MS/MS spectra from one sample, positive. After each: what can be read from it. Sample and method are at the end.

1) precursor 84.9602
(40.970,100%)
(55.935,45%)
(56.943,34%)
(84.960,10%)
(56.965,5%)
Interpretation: Likely inorganic or metal-containing ion. (p = 0.80).

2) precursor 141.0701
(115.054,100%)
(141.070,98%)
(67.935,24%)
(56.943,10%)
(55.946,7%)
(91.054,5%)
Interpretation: Best ion formula, uncertain: C11H9+. (p = 0.88).
Peak formulas, by exact mass: 141.070 C11H9+ precursor; 115.054 C9H7+ (loss of C2H2); 91.054 C7H7+ (loss of C4H2)
Possible structures for C11H10O [M+H-H2O]+ (probability): 1-naphthalenemethanol, OCc1cccc2ccccc12, p=0.36; 2-naphthalenemethanol, OCc1ccc2ccccc2c1, p=0.09; other, p=0.55

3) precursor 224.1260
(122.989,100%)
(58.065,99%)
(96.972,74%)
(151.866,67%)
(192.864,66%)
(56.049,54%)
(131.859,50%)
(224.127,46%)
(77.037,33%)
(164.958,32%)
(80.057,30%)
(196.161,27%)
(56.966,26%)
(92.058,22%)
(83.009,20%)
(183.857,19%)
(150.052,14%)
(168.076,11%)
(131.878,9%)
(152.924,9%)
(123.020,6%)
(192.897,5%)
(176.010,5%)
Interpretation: Small ions: 58.065 C3H8N+, 56.049 C3H6N+.

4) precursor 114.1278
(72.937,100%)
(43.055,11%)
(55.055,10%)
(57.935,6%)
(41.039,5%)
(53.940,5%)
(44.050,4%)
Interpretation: Composition C7H16N+; not identified further. Some main peaks are unassigned, so the spectrum may be mixed.

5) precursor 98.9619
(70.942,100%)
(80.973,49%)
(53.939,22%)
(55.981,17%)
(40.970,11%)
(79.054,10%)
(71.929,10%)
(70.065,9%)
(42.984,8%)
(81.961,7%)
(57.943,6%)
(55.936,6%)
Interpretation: Likely inorganic or metal-containing ion. (p = 0.80).

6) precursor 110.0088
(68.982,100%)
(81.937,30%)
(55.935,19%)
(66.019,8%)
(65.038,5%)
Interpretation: Likely inorganic or metal-containing ion. (p = 0.80).

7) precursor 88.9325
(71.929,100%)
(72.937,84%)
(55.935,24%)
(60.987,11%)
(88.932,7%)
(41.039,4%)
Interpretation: Likely inorganic or metal-containing ion. (p = 0.80).

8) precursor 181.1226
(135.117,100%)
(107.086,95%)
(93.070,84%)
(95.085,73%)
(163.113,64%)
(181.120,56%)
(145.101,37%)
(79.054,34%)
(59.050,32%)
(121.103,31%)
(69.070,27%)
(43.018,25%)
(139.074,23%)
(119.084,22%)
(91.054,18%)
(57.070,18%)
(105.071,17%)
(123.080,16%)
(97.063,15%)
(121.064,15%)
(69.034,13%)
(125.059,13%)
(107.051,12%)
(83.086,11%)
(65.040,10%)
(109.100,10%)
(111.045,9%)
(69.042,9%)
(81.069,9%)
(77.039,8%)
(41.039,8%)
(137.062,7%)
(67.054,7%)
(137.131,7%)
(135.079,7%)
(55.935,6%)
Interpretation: Neutral losses: H2O to 163.113, 2 H2O to 145.101, C3H6 to 139.074, CH2O2 to 135.117. Small ions: 125.059 C7H9O2+, 123.080 C8H11O+, 107.086 C8H11+, 95.085 C7H11+, 93.070 C7H9+, 91.054 C7H7+, 83.086 C6H11+, 79.054 C6H7+, 69.070 C5H9+, 69.034 C4H5O+, 67.054 C5H7+, 59.050 C3H7O+, 57.070 C4H9+, 43.018 C2H3O+, 41.039 C3H5+.

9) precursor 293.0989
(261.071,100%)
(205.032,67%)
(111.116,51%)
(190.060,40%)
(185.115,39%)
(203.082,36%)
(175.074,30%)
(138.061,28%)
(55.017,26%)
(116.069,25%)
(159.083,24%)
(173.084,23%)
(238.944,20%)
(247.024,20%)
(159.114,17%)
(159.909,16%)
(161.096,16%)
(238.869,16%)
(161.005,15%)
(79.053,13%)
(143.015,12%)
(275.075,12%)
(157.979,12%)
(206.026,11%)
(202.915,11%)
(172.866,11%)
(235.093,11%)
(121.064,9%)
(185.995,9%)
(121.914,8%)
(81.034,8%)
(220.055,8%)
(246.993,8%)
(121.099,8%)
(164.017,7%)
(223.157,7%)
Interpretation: Neutral losses: CH4O to 261.071. Small ions: 121.064 C8H9O+, 81.034 C5H5O+, 55.017 C3H3O+.

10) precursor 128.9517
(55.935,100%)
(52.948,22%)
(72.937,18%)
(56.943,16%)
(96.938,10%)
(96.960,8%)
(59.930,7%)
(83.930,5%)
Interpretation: Likely inorganic or metal-containing ion. (p = 0.80).

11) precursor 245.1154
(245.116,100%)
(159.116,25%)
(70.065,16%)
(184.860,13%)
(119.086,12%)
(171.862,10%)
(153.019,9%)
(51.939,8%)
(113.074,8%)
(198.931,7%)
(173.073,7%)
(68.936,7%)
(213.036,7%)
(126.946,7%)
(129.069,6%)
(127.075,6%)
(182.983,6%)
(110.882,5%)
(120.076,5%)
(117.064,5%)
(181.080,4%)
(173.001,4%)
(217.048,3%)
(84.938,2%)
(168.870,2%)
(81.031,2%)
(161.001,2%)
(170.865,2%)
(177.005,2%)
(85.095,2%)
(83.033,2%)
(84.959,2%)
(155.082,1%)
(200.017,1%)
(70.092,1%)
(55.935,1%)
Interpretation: Small ions: 159.116 C12H15+, 127.075 C7H11O2+, 119.086 C9H11+, 70.065 C4H8N+.

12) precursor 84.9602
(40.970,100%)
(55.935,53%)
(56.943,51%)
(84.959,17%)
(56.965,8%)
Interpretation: Likely inorganic or metal-containing ion. (p = 0.80).

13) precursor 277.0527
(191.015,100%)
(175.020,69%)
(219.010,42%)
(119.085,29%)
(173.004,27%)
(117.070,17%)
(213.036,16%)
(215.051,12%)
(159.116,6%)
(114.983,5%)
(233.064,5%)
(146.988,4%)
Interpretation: Neutral losses: CH2O2 + H2O to 213.036. Small ions: 119.085 C9H11+, 117.070 C9H9+. Formula candidates: C8H14N4O3PS+ 0.28.

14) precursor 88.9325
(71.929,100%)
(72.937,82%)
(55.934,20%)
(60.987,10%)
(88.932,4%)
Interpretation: Likely inorganic or metal-containing ion. (p = 0.80).

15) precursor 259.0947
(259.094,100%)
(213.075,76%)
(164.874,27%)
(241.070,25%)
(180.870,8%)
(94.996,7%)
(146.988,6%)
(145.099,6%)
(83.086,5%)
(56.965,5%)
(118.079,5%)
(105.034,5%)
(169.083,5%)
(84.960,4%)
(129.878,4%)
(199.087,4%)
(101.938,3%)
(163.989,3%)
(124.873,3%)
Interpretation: Composition C13H16NaO4+; not identified further. Another ion of the same compound would help confirm this. Some main peaks are unassigned, so the spectrum may be mixed.

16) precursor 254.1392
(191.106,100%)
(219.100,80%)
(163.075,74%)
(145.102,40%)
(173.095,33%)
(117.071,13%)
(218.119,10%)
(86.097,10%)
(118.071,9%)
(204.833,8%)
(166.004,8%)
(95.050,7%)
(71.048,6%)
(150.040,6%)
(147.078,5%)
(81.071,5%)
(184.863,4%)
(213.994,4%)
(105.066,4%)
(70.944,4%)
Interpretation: Neutral losses: C3H9NO2 to 163.075. Small ions: 145.102 C11H13+, 86.097 C5H12N+.

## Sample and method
Organism or sample type: Homo sapiens
Instrument: 6545 Q-TOF LC/MS
Run details: dose: 25 uL injection
Data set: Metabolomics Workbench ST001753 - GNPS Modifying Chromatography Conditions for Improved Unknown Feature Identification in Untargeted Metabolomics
